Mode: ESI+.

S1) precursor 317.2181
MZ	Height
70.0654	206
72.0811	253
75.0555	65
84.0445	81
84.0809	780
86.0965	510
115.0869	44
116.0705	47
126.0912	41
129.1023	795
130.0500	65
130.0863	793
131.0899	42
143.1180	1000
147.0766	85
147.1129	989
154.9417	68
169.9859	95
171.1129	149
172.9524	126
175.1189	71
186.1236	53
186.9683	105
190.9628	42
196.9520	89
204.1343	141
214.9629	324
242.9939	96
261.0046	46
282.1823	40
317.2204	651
Fragments: 147.1129 C6H15N2O2+, 143.1180 C7H15N2O+, 129.1023 C6H13N2O+. Tentatively isoleucylglycyllysine, CCC(C)C(N)C(=O)NCC(=O)NC(CCCCN)C(=O)O or a related isomer (C14H28N4O4, [M+H]+). Class: Polypeptides. It comes off at 0.3 min.
Ranked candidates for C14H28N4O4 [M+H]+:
0.09 leucylglycyllysine, CC(C)CC(N)C(=O)NCC(=O)NC(CCCCN)C(=O)O
0.07 isoleucylglycyllysine, CCC(C)C(N)C(=O)NCC(=O)NC(CCCCN)C(=O)O
0.04 glycylisoleucyllysine, CCC(C)C(NC(=O)CN)C(=O)NC(CCCCN)C(=O)O
0.80 other

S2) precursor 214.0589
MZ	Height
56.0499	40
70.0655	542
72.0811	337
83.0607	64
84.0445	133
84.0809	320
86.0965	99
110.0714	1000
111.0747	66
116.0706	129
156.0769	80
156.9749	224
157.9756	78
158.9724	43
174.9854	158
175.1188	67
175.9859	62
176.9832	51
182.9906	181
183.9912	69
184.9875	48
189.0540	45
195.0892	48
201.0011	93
Peaks explained: 110.0714 C5H8N3+, 72.0811 C4H10N+, 70.0655 C4H8N+. [M+K]+ of C6H13N3O3; best candidate, uncertain: Citrulline, NC(=O)NCCCC(N)C(=O)O. It comes off at 0.3 min.
Ranked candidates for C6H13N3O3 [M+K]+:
0.65 Citrulline, NC(=O)NCCCC(N)C(=O)O
0.35 other

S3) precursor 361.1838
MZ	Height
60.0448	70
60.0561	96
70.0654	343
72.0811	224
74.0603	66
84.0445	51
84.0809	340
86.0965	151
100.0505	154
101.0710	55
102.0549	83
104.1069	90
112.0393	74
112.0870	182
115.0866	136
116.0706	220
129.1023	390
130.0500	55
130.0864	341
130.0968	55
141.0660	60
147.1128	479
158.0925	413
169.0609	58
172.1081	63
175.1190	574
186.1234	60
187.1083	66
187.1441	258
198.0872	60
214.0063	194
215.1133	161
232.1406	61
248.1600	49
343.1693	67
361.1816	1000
Neutral losses: C5H7NO3 to 232.1406. Ion C13H25N6O6+, likely [M+H]+ of C13H24N6O6; structure open. A better scan would help confirm this. It comes off at 0.3 min.

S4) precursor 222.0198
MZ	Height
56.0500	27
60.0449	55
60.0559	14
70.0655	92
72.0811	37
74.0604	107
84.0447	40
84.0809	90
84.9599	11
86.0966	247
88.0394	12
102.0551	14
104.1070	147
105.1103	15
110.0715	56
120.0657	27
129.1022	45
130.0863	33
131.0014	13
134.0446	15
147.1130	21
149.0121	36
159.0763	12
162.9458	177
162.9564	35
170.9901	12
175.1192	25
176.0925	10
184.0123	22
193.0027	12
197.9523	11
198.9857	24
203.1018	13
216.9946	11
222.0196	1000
Neutral losses: C3H9N to 162.9458. [M+K]+ of C5H13NO4S; best candidate, uncertain: choline sulfate, C[N+](C)(C)CCOS(=O)(=O)[O-]. A better scan would help confirm this. It comes off at 0.3 min.
Ranked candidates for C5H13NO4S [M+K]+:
0.70 choline sulfate, C[N+](C)(C)CCOS(=O)(=O)[O-]
0.30 other

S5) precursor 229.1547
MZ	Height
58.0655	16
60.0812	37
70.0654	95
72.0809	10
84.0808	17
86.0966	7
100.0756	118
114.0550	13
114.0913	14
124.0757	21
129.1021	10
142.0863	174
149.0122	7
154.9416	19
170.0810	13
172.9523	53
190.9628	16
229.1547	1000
Fragments: 142.0863 C7H12NO2+, 100.0756 C5H10NO+. [M]+ of C11H21N2O3; best candidate, uncertain: Tmap, CC(C(=O)N1CCCC1C(=O)[O-])[N+](C)(C)C. Class: Carboxylic acids and derivatives. It comes off at 0.3 min.
Ranked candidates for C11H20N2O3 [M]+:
0.67 Tmap, CC(C(=O)N1CCCC1C(=O)[O-])[N+](C)(C)C
0.33 other

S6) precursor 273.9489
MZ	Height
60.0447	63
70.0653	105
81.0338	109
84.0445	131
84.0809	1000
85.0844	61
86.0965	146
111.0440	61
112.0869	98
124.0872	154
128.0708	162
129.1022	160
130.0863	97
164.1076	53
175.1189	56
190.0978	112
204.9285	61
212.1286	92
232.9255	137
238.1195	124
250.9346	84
Reads as inorganic or metal-containing ion. A better scan would help confirm this. It comes off at 0.2 min.

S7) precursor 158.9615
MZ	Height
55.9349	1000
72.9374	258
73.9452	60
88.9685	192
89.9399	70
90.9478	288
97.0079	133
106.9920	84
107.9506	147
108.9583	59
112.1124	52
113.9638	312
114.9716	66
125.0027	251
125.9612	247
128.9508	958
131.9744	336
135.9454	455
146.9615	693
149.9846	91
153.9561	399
Reads as inorganic or metal-containing ion. It comes off at 0.0 min.

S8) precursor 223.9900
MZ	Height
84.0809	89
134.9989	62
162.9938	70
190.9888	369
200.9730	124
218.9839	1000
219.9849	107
Reads as metal adduct ion. It comes off at 0.2 min.

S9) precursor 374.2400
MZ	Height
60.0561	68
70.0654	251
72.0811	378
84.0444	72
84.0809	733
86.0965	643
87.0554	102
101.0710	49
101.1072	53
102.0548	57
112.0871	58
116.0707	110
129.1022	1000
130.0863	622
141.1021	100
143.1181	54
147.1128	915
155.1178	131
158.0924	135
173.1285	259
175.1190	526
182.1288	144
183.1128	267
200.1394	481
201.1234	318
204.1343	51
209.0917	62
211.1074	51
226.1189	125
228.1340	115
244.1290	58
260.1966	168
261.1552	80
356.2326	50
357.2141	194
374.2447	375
Neutral losses: NH3 to 357.2141. Peaks explained: 175.1190 C6H15N4O2+, 147.1128 C6H15N2O2+, 130.0863 C6H12NO2+, 129.1022 C6H13N2O+, 86.0965 C5H12N+, 84.0809 C5H10N+. Tentatively asparagylleucyllysine, CC(C)CC(NC(=O)C(N)CC(N)=O)C(=O)NC(CCCCN)C(=O)O or a related isomer (C16H31N5O5, [M+H]+). Class: Polypeptides. It comes off at 0.3 min.
Ranked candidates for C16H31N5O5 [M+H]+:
0.21 asparagylleucyllysine, CC(C)CC(NC(=O)C(N)CC(N)=O)C(=O)NC(CCCCN)C(=O)O
0.07 asparagylisoleucyllysine, CCC(C)C(NC(=O)C(N)CC(N)=O)C(=O)NC(CCCCN)C(=O)O
0.72 other

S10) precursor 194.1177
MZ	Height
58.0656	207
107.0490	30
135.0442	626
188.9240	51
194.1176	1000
Neutral losses: C3H9N to 135.0442. Peaks explained: 135.0442 C8H7O2+, 58.0656 C3H8N+. [M]+ of C11H16NO2; best candidate, uncertain: (4-carboxyphenyl)methyl-trimethylazanium, C[N+](C)(C)Cc1ccc(C(=O)O)cc1. It comes off at 0.0 min.
Ranked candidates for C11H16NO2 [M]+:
0.58 (4-carboxyphenyl)methyl-trimethylazanium, C[N+](C)(C)Cc1ccc(C(=O)O)cc1
0.06 (3-carboxyphenyl)methyl-trimethylazanium, C[N+](C)(C)Cc1cccc(C(=O)O)c1
0.36 other

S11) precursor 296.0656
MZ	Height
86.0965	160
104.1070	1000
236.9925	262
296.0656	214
Neutral losses: C3H9N to 236.9925. Assigned ions: 236.9925 C5H11KO6P+, 104.1070 C5H14NO+, 86.0965 C5H12N+. [M+K]+ of C8H20NO6P, probably Glycero-3-phosphocholine, C[N+](C)(C)CCOP(=O)([O-])OCC(O)CO. Class: Glycerophospholipids. It comes off at 0.2 min.
Ranked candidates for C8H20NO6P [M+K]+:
0.87 Glycero-3-phosphocholine, C[N+](C)(C)CCOP(=O)([O-])OCC(O)CO
0.13 other

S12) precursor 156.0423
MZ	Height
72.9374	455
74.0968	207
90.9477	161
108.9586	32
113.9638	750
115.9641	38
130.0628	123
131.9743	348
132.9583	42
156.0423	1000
Reads as inorganic or metal-containing ion. A better scan would help confirm this. It comes off at 0.1 min.

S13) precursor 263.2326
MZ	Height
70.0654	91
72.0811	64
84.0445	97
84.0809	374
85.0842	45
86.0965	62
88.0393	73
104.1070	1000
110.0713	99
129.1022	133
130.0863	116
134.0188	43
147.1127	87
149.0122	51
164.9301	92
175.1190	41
By mass alone: 147.1127 C6H15N2O2+, 104.1070 C5H14NO+, 86.0965 C5H12N+, 72.0811 C4H10N+. Tentative formulas, best first: C13H31N2O3+ 0.21. It comes off at 0.3 min.

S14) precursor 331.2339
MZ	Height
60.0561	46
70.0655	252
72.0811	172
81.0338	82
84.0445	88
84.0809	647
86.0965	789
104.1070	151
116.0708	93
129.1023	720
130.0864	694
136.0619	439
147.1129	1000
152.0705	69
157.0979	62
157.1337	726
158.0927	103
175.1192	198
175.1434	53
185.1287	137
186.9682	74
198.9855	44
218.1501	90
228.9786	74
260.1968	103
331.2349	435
Fragments: 157.1337 C8H17N2O+, 147.1129 C6H15N2O2+, 129.1023 C6H13N2O+, 86.0965 C5H12N+. Tentatively alanylisoleucyllysine, CCC(C)C(NC(=O)C(C)N)C(=O)NC(CCCCN)C(=O)O or a related isomer (C15H30N4O4, [M+H]+). Class: Polypeptides. It comes off at 0.3 min.
Ranked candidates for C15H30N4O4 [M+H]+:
0.08 alanylisoleucyllysine, CCC(C)C(NC(=O)C(C)N)C(=O)NC(CCCCN)C(=O)O
0.06 alanylleucyllysine, CC(C)CC(NC(=O)C(C)N)C(=O)NC(CCCCN)C(=O)O
0.86 other

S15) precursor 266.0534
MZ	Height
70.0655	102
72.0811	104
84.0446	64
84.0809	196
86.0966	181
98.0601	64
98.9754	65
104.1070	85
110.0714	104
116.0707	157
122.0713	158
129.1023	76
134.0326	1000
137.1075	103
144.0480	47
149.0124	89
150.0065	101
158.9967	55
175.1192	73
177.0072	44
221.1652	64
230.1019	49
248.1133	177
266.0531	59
Ion C9H13KN3O4+, likely [M+K]+ of C9H13N3O4; structure open. A better scan would help confirm this. It comes off at 0.3 min.
Ranked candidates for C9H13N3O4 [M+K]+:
0.23 Deoxycytidine, N=c1ccn(C2CC(O)C(CO)O2)c(O)n1
0.77 other

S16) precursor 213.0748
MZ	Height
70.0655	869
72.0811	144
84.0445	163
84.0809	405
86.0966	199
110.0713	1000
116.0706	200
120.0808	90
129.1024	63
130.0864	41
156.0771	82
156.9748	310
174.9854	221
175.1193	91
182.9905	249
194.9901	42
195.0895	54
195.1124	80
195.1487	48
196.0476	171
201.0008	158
Neutral losses: NH3 to 196.0476. Assigned ions: 196.0476 C6H11KN3O2+, 116.0706 C5H10NO2+, 110.0713 C5H8N3+, 86.0966 C5H12N+, 84.0809 C5H10N+, 70.0655 C4H8N+. Ion C6H14KN4O2+, likely [M+K]+ of C6H14N4O2; structure open. Class: Carboxylic acids and derivatives. It comes off at 0.2 min.
Ranked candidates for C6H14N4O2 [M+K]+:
0.43 Arginine, NC(N)=NCCCC(N)C(=O)O
0.57 other

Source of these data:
Species: Mus musculus
Mass spectrometer: Q Exactive
Study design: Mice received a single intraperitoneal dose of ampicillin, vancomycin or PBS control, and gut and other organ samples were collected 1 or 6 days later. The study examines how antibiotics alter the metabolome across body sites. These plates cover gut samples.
Material: caecum
Method: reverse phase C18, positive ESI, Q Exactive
Extract: methanol-water (1:1)
Project: ABX 3D Mouse Plates 1-16
